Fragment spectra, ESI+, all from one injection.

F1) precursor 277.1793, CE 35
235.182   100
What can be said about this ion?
Best ion formula, uncertain: C17H25O3+. This scan alone may not settle the call. Much of the strong signal is not assigned to this ion. tR 74.1 min.

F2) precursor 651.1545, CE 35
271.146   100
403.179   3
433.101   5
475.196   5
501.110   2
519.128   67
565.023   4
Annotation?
Formula candidates: C23H32N4O16P+ 0.20. tR 74.9 min.

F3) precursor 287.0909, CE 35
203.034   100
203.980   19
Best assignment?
Best ion formula, uncertain: C16H15O5+. Likely class: Coumarins and derivatives. tR 75.4 min.
Structure candidates for C16H14O5 [M+H]+, most likely first: Oxypeucedanin, CC1(C)OC1COc1c2ccoc2cc2oc(=O)ccc12 (0.26); not listed (0.74)
Peak assignments: 203.034: C11H7O4+

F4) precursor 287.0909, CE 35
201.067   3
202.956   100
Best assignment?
Best ion formula, uncertain: C16H15O5+. This scan alone may not settle the call. Much of the strong signal is not assigned to this ion. tR 76.4 min.

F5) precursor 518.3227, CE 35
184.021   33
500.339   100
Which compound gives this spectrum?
Best ion formula, uncertain: C26H49NO7P+. This scan alone may not settle the call. Much of the strong signal is not assigned to this ion. The spectrum may be mixed. tR 76.4 min.

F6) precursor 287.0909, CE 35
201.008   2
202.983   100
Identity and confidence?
Best ion formula, uncertain: C16H15O5+. This scan alone may not settle the call. Much of the strong signal is not assigned to this ion. tR 76.5 min.

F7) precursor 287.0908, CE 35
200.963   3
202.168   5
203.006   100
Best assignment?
Best ion formula, uncertain: C16H15O5+. This scan alone may not settle the call. Much of the strong signal is not assigned to this ion. tR 76.5 min.

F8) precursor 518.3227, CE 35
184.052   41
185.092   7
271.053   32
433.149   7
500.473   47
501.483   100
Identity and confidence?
Best ion formula, uncertain: C26H49NO7P+. This scan alone may not settle the call. Much of the strong signal is not assigned to this ion. tR 76.5 min.

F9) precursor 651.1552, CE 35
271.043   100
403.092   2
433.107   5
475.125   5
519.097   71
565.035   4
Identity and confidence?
Formula candidates: C21H37N2O17P2+ 0.50. tR 77.5 min.

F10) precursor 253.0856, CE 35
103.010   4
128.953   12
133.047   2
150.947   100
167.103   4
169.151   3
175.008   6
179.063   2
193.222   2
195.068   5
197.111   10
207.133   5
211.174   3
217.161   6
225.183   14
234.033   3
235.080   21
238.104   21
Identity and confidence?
Best ion formula, uncertain: C16H13O3+. This scan alone may not settle the call. Much of the strong signal is not assigned to this ion. tR 77.6 min.

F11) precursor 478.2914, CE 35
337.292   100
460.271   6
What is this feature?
Best ion formula, uncertain: C23H45NO7P+. This scan alone may not settle the call. tR 78.0 min.

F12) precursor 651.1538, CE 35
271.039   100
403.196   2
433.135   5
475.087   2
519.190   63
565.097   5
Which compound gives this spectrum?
Best ion formula, uncertain: C27H32NaO17+. tR 78.2 min.
Peak assignments: 433.135: C18H25O12+

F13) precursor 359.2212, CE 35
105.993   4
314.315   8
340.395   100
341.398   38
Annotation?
Best ion formula, uncertain: C22H31O4+. This scan alone may not settle the call. Much of the strong signal is not assigned to this ion. tR 78.5 min.

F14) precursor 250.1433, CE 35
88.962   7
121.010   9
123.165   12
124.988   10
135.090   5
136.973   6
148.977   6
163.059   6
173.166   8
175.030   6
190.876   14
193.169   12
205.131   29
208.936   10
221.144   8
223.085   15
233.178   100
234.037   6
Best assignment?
Best ion formula, uncertain: C14H20NO3+. Much of the strong signal is not assigned to this ion. tR 78.6 min.

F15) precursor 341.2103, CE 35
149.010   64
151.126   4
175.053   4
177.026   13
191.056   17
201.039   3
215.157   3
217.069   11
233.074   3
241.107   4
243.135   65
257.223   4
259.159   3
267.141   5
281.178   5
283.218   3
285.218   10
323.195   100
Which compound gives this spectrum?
Best ion formula, uncertain: C22H29O3+. Much of the strong signal is not assigned to this ion. tR 78.6 min.

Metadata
Listed for the study as a whole: Petroselinum crispum, blank sample
MS platform: LTQ-FT (Thermo Fisher Scientific)
Sample: cultivar: Paramount; tissue: shoot; organism: Petroselinum crispum; treatment: greenhouse grown
Data set: LC-MS analysis of parsley
